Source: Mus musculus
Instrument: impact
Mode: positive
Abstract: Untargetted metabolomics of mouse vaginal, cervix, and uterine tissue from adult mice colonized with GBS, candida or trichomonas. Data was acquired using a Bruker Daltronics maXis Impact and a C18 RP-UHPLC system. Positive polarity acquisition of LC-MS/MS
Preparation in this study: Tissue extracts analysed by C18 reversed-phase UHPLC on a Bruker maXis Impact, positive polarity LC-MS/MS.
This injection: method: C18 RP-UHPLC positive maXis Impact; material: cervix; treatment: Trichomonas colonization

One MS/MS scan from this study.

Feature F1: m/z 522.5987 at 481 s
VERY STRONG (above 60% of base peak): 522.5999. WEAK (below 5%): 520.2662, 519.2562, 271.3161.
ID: Composition C36H76N+; not identified further.
